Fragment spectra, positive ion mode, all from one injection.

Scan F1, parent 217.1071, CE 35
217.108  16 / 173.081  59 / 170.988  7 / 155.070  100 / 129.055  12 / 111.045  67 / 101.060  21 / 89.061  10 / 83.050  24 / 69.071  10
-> Main product ions: 155.070 C8H11O3+, 111.045 C6H7O2+. [M+H]+ of C10H16O5; a weak lead is Lactone G (AA-DEG), O=C1CCCCC(=O)OCCOCCO1 or something close to it. Eluted at 964 s.
Structure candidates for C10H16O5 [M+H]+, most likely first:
30% Lactone G (AA-DEG), O=C1CCCCC(=O)OCCOCCO1
70% none of these

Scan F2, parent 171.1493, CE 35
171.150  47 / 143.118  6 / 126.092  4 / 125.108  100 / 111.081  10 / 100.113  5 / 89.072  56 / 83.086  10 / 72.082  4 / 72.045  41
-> Main product ions: 125.108 C7H13N2+, 89.072 C3H9N2O+, 72.045 C3H6NO+. Ion C9H19N2O+, likely [M+H]+ of C9H18N2O; structure open. Eluted at 966 s.

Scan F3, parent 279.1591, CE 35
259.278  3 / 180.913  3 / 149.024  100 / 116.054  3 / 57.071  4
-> [M+H]+ of C16H22O4; a weak lead is Dibutyl phthalate, CCCCOC(=O)c1ccccc1C(=O)OCCCC or something close to it. Class: Benzene and substituted derivatives. Eluted at 969 s.
Structure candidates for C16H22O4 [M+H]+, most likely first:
41% Dibutyl phthalate, CCCCOC(=O)c1ccccc1C(=O)OCCCC
11% Diisobutyl phthalate, CC(C)COC(=O)c1ccccc1C(=O)OCC(C)C
6% MEHP, CCCCC(CC)COC(=O)c1ccccc1C(=O)O
42% none of these

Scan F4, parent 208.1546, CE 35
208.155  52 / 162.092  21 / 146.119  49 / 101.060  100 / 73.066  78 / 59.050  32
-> Fragment formulas: 101.060 C5H9O2+, 73.066 C4H9O+. Best ion formula, uncertain: C9H22NO4+. Eluted at 973 s.

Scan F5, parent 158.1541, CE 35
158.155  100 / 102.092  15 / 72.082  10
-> Composition C9H20NO+; not identified further. This scan alone may not settle the call. Eluted at 976 s.
Structure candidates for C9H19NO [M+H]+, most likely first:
12% 1-(1,2-dimethylpyrrolidin-2-yl)propan-2-ol, CC(O)CC1(C)CCCN1C
5% 1-(2,5-dimethylpyrrolidin-1-yl)propan-2-ol, CC(O)CN1C(C)CCC1C
83% none of these

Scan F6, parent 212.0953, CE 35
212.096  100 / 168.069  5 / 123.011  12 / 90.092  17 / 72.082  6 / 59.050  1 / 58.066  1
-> Fragment formulas: 123.011 C3H7O3S+, 90.092 C4H12NO+. Composition C7H18NO4S+; not identified further. Class: Organic sulfonic acids and derivatives. Eluted at 978 s.
Structure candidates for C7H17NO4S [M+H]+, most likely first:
30% C[N+](C)(CCO)CCCS(=O)(=O)[O-]
70% none of these

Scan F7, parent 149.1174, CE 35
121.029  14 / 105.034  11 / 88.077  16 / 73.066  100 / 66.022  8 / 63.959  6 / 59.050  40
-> Best ion formula, uncertain: C7H17O3+. The call may need more than this one scan. The spectrum may be mixed. Eluted at 980 s.
Structure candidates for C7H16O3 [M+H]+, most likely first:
15% 1-(1-methoxypropan-2-yloxy)propan-2-ol, COCC(C)OCC(C)O
85% none of these

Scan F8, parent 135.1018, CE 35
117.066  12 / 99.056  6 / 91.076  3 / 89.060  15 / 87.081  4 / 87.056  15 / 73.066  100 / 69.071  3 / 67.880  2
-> Assigned ions: 89.060 C4H9O2+, 87.081 C5H11O+, 73.066 C4H9O+. [M+H]+ of C6H14O3; a weak lead is 2-(2-Ethoxyethoxy)ethanol, CCOCCOCCO or something close to it. Class: Organooxygen compounds. Eluted at 991 s.
Structure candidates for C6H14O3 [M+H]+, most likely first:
46% 2-(2-Ethoxyethoxy)ethanol, CCOCCOCCO
54% none of these

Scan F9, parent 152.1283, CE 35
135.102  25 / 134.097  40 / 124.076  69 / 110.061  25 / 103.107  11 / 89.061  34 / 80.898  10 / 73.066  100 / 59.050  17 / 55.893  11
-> Fragments: 135.102 C6H15O3+, 89.061 C4H9O2+, 73.066 C4H9O+, 59.050 C3H7O+. [M+NH4]+ of C6H14O3; a weak lead is 2-(2-Ethoxyethoxy)ethanol, CCOCCOCCO or something close to it. Class: Organooxygen compounds. Eluted at 993 s.
Structure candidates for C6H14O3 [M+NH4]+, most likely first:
48% 2-(2-Ethoxyethoxy)ethanol, CCOCCOCCO
52% none of these

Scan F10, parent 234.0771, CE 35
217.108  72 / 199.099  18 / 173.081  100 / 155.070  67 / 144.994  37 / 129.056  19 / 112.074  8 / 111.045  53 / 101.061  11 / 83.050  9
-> Fragment formulas: 155.070 C6H12NaO3+, 144.994 C3H6NaO3S+, 129.056 C6H9O3+, 111.045 C6H7O2+, 101.061 C5H9O2+, 83.050 C5H7O+. Best ion formula, uncertain: C7H17NNaO4S+. Some main peaks are unassigned, so the spectrum may be mixed. Eluted at 993 s.

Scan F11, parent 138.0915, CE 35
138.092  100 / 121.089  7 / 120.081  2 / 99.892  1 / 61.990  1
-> Ion C8H12NO+, likely [M+H]+ of C8H11NO; structure open. Eluted at 996 s.

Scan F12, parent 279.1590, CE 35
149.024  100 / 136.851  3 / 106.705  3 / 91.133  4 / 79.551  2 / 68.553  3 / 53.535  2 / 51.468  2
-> Ion C16H23O4+, likely [M+H]+ of C16H22O4; structure open. Class: Benzene and substituted derivatives. Eluted at 996 s.
Structure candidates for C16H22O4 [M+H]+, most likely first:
30% Dibutyl phthalate, CCCCOC(=O)c1ccccc1C(=O)OCCCC
8% Diisobutyl phthalate, CC(C)COC(=O)c1ccccc1C(=O)OCC(C)C
6% Octyl hydrogen phthalate, CCCCCCCCOC(=O)c1ccccc1C(=O)O
56% none of these

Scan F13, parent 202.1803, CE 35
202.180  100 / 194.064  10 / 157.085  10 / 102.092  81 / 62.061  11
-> Main product ions: 102.092 C5H12NO+, 62.061 C2H8NO+. Likely 4-Hydroxy-1-(2-hydroxyethyl)-2,2,6,6-tetramethylpiperidine, CC1(C)CC(O)CC(C)(C)N1CCO (C11H23NO2, [M+H]+). Eluted at 998 s.
Structure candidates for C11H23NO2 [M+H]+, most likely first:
81% 4-Hydroxy-1-(2-hydroxyethyl)-2,2,6,6-tetramethylpiperidine, CC1(C)CC(O)CC(C)(C)N1CCO
19% none of these

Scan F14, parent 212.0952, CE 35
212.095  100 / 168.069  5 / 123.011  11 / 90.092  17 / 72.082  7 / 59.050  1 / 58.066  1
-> Fragments: 123.011 C3H7O3S+, 90.092 C4H12NO+, 72.082 C4H10N+. Composition C7H18NO4S+; not identified further. Class: Organic sulfonic acids and derivatives. Eluted at 1001 s.
Structure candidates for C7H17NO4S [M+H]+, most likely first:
30% C[N+](C)(CCO)CCCS(=O)(=O)[O-]
70% none of these

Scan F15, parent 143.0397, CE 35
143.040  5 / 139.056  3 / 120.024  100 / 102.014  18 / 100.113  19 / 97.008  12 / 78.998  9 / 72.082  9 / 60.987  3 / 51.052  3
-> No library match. No confident formula. Eluted at 1001 s.

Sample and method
Source: Mus musculus
Acquired on: Thermo Q Exactive Orbitrap
Study design: Primary NK cells from human blood and mouse spleen were profiled by metabolomics either freshly isolated or after 3 days of IL-2/IL-15 culture. The design compares naive and cytokine-activated NK cells.
Treatment: IL-2 and IL-15 stimulation
Material: primary NK cells from spleen
Project: Primary human and mouse NK cell metabolomics
